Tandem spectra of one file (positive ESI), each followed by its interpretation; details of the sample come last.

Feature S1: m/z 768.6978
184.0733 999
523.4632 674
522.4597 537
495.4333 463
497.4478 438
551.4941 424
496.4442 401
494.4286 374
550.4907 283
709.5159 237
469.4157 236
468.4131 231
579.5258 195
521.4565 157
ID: Unassigned. RT 68.7 min.

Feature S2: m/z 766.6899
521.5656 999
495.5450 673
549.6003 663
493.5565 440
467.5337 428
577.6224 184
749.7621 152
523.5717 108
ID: The ion is C47H92NO6+. This scan alone may not settle the call. RT 68.6 min.

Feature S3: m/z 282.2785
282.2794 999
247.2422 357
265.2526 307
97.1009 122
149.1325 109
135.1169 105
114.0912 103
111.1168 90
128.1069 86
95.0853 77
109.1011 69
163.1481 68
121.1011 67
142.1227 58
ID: A weak lead: FA 18:1 amide, C18H35NO, [M+H]+. RT 68.4 min.
Peaks:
  95.0853 = C7H11+ (C11H25NO lost)
  97.1009 = C7H13+ (C11H23NO lost)
  109.1011 = C8H13+ (C10H23NO lost)
  111.1168 = C8H15+ (C10H21NO lost)
  114.0912 = C6H12NO+ (C12H24 lost)
  121.1011 = C9H13+ (C9H23NO lost)
  128.1069 = C7H14NO+ (C11H22 lost)
  135.1169 = C10H15+ (C8H21NO lost)
  142.1227 = C8H16NO+ (C10H20 lost)
  149.1325 = C11H17+ (C7H19NO lost)
  247.2422 = C18H31+ (H2O + NH3 lost)
  265.2526 = C18H33O+ (NH3 lost)
  282.2794 = C18H36NO+ precursor

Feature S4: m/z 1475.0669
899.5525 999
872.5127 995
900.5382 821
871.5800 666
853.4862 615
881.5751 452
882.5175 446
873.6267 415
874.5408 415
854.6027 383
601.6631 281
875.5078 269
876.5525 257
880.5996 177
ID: Tentative composition C81H154NO17P2+. Some main peaks are unassigned, so the spectrum may be mixed. RT 67.7 min.

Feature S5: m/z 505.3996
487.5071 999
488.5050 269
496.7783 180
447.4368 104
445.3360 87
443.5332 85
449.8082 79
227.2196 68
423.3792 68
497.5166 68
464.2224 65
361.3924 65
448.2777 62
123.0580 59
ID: Tentative composition C30H53N2O4+. This scan alone may not settle the call. RT 68.0 min.

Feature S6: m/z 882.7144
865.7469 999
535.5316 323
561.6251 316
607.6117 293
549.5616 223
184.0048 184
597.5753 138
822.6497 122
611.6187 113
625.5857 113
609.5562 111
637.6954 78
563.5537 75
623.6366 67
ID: Tentative composition C50H100NNaO7P+. The selected precursor is its M+2 isotope peak. RT 69.2 min.

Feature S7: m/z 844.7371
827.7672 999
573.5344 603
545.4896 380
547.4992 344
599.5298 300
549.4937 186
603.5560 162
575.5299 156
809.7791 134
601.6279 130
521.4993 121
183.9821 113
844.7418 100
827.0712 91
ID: Tentative composition C53H98NO6+. RT 69.0 min.

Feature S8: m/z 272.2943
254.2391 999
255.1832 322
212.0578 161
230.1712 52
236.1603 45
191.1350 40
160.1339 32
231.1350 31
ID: The ion is C17H38NO+. This scan alone may not settle the call. RT 68.8 min.

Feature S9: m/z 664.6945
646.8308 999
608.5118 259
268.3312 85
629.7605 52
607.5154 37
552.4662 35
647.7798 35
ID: The ion is C44H90NO2+. This scan alone may not settle the call. Some main peaks are unassigned, so the spectrum may be mixed. RT 68.3 min.

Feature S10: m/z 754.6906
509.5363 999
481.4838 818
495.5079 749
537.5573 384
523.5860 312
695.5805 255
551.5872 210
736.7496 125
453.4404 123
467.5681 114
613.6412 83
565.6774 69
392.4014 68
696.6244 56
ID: The ion is C46H92NO6+. This scan alone may not settle the call. RT 69.2 min.

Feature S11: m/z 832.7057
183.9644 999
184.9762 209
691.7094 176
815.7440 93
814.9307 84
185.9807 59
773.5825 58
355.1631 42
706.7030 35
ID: A weak lead: PE O-43:1, C48H96NO7P, [M+H]+. The selected precursor is its M+2 isotope peak. RT 68.5 min.

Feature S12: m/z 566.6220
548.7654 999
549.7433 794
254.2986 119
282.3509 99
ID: The ion is C38H80NO+. This scan alone may not settle the call. RT 69.1 min.

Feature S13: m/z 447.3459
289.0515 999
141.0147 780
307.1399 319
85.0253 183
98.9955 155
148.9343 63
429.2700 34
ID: Tentative composition C28H47O4+. This scan alone may not settle the call. Some main peaks are unassigned, so the spectrum may be mixed. RT 67.7 min.

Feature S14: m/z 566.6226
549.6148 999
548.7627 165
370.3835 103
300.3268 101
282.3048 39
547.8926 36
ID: Tentative composition C38H80NO+. Some main peaks are unassigned, so the spectrum may be mixed. RT 67.8 min.

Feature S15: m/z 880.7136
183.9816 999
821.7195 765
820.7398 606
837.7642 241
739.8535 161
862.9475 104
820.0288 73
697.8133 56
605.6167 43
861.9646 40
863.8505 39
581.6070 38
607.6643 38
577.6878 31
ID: The ion is C50H100NNaO7P+. This ion alone may not settle the call. RT 67.7 min.

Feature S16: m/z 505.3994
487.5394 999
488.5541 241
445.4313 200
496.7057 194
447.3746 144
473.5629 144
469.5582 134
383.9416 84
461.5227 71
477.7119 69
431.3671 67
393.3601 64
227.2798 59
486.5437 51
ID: Tentative composition C30H53N2O4+. This scan alone may not settle the call. RT 69.3 min.

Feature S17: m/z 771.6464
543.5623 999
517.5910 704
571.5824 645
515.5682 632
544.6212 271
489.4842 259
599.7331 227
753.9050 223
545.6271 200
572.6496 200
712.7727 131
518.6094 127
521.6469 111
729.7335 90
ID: The ion is C47H88NaO6+. This scan alone may not settle the call. RT 68.7 min.

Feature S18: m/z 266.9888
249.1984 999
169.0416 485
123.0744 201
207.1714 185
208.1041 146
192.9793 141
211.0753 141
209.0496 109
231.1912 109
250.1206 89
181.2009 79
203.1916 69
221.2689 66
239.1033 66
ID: Reads as inorganic or metal-containing ion. This scan alone may not settle the call. RT 68.5 min.

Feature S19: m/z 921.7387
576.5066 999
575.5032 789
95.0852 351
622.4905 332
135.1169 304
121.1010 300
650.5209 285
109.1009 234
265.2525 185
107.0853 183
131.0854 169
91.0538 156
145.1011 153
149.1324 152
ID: Low-mass fragments fit 149.1324 C11H17+, 145.1011 C11H13+, 135.1169 C10H15+, 131.0854 C10H11+, 121.1010 C9H13+, 109.1009 C8H13+, 107.0853 C8H11+, 95.0852 C7H11+, 91.0538 C7H7+. Possible markers: 91.0538 (benzyl or tropylium). RT 69.3 min.

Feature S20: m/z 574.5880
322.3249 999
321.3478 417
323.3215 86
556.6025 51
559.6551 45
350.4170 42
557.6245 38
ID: Tentative composition C37H77NNaO+. This ion alone may not settle the call. RT 68.2 min.

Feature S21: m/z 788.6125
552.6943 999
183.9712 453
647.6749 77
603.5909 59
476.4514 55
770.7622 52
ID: Tentative composition C44H87NO8P+. This scan alone may not settle the call. Some main peaks are unassigned, so the spectrum may be mixed. RT 68.0 min.

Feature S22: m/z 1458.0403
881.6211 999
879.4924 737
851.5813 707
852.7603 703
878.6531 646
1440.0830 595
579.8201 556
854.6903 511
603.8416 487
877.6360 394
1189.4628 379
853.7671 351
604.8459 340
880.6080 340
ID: Tentative composition C81H151O17P2+. This ion alone may not settle the call. Some main peaks are unassigned, so the spectrum may be mixed. RT 67.8 min.

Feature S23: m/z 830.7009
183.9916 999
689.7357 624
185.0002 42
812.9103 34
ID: Tentative composition C48H97NO7P+. This scan alone may not settle the call. RT 67.8 min.
Peaks:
  183.9916 = C7H5O4P+•
  185.0002 = C7H6O4P+

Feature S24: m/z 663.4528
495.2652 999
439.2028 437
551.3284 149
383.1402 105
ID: [M+H]+ of C42H63O4P; probably Tris(2,4-di-tert-butylphenyl)phosphate, CC(C)(C)c1ccc(OP(=O)(Oc2ccc(C(C)(C)C)cc2C(C)(C)C)Oc2ccc(C(C)(C)C)cc2C(C)(C)C)c(C(C)(C)C)c1 or a near isomer. Likely class: Organic phosphoric acids and derivatives. RT 68.7 min.
Peaks:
  383.1402 = C22H24O4P+
  439.2028 = C26H32O4P+
  495.2652 = C30H40O4P+ (C12H24 lost)
  551.3284 = C34H48O4P+ (C8H16 lost)
Possible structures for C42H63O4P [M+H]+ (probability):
  Tris(2,4-di-tert-butylphenyl)phosphate, CC(C)(C)c1ccc(OP(=O)(Oc2ccc(C(C)(C)C)cc2C(C)(C)C)Oc2ccc(C(C)(C)C)cc2C(C)(C)C)c(C(C)(C)C)c1, p=0.43
  tris(3,5-ditert-butylphenyl) phosphate, CC(C)(C)c1cc(OP(=O)(Oc2cc(C(C)(C)C)cc(C(C)(C)C)c2)Oc2cc(C(C)(C)C)cc(C(C)(C)C)c2)cc(C(C)(C)C)c1, p=0.03
  other, p=0.54

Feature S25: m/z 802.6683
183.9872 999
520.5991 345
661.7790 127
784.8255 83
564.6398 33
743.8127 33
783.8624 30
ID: Tentative composition C46H93NO7P+. This scan alone may not settle the call. RT 68.5 min.

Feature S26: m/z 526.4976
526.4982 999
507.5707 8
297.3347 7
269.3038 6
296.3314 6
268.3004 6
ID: Reads as inorganic or metal-containing ion. This scan alone may not settle the call. RT 67.9 min.

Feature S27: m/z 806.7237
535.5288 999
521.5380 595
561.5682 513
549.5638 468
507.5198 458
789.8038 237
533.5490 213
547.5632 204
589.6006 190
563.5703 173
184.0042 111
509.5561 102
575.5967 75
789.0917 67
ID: The ion is C50H96NO6+. This scan alone may not settle the call. RT 69.2 min.

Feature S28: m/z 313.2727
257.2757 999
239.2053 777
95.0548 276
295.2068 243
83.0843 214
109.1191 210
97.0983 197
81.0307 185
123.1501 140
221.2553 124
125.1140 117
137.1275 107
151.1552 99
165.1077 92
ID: Tentative composition C19H37O3+. This scan alone may not settle the call. Some main peaks are unassigned, so the spectrum may be mixed. RT 68.3 min.

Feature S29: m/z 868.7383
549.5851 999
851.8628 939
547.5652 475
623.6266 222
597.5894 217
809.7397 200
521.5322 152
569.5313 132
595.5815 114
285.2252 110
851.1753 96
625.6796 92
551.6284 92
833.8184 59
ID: The ion is C55H98NO6+. RT 68.9 min.

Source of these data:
Organism or sample type: Homo sapiens
Acquired on: LTQ Orbitrap Velos
Study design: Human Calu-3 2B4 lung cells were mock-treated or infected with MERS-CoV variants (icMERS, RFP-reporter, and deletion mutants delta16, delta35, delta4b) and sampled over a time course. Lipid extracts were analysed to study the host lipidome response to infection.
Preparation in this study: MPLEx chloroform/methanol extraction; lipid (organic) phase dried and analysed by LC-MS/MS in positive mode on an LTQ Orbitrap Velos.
Sample metadata: method: lipidomics, positive mode; time: 7 hours; treatment: MERS-CoV delta4b mutant infection; material: Calu-3 2B4 cells
Project: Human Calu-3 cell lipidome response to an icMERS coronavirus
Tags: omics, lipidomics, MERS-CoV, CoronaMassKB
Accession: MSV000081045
